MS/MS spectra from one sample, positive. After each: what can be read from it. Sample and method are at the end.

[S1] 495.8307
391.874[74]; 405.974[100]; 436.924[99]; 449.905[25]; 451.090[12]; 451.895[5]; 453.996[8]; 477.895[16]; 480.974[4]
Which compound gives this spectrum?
Likely inorganic or metal-containing ion. Confidence 0.65. It comes off at 6332 s. CE 35.

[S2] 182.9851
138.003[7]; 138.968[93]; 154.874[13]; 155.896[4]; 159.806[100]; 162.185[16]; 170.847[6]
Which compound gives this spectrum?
Likely inorganic or metal-containing ion. Confidence 0.65. It comes off at 6312 s. CE 35.

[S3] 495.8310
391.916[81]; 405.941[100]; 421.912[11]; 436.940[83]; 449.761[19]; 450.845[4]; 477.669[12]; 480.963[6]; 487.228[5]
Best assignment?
Likely inorganic or metal-containing ion. Confidence 0.65. It comes off at 6320 s. CE 35.

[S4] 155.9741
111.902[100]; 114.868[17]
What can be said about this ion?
Likely inorganic or metal-containing ion. Confidence 0.65. The spectrum may be mixed. It comes off at 6320 s. CE 35.

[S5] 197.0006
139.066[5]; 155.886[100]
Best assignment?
Likely inorganic or metal-containing ion. Confidence 0.65. It comes off at 6317 s. CE 35.

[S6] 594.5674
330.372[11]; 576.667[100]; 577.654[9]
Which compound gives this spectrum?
Likely inorganic or metal-containing ion. A better scan would help confirm this. Confidence 0.78. It comes off at 6283 s. CE 35.

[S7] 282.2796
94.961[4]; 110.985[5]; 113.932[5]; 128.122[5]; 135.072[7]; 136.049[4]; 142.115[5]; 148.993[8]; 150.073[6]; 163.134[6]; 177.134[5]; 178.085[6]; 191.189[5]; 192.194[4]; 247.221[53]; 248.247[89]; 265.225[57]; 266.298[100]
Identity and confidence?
Best ion formula, uncertain: C18H36NO+. A better scan would help confirm this. Much of the strong signal is not assigned to this ion. It comes off at 6288 s. CE 35.

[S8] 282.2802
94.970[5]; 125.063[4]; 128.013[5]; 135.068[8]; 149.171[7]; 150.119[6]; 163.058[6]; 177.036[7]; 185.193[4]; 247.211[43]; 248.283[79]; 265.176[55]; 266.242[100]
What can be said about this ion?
Best ion formula, uncertain: C18H36NO+. A better scan would help confirm this. Much of the strong signal is not assigned to this ion. It comes off at 6287 s. CE 35.

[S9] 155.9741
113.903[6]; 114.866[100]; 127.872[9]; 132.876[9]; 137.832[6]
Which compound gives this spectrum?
Likely inorganic or metal-containing ion. Confidence 0.65. The spectrum may be mixed. It comes off at 6323 s. CE 35.

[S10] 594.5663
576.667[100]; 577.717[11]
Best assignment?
Likely inorganic or metal-containing ion. Confidence 0.65. It comes off at 6281 s. CE 35.

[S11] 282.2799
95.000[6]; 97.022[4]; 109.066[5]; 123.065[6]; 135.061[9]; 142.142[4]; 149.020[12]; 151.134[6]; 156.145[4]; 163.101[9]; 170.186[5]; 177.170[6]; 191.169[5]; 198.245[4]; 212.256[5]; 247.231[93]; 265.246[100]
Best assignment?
Best ion formula, uncertain: C18H36NO+. A better scan would help confirm this. Much of the strong signal is not assigned to this ion. It comes off at 6280 s. CE 35.

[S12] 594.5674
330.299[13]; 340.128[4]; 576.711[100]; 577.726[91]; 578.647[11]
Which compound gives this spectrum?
Likely inorganic or metal-containing ion. A better scan would help confirm this. Confidence 0.78. It comes off at 6284 s. CE 35.

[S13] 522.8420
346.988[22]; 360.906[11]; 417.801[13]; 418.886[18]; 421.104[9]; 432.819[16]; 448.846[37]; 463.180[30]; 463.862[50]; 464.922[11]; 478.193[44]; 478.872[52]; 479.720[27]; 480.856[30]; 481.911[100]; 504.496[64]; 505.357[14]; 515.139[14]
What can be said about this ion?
Likely inorganic or metal-containing ion. Confidence 0.65. It comes off at 6312 s. CE 35.

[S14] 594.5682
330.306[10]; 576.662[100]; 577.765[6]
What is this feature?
Likely inorganic or metal-containing ion. Confidence 0.65. It comes off at 6285 s. CE 35.

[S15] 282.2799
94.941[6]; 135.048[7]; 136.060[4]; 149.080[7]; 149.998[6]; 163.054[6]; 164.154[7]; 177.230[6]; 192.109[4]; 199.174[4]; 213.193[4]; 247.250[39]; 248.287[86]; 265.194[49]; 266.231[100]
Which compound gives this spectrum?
Best ion formula, uncertain: C18H36NO+. A better scan would help confirm this. Much of the strong signal is not assigned to this ion. It comes off at 6291 s. CE 35.

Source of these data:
Mass spectrometer: LTQ-FT (Thermo Fisher Scientific)
Sample: blank or medium control
Data set: LC-MS analysis of parsley
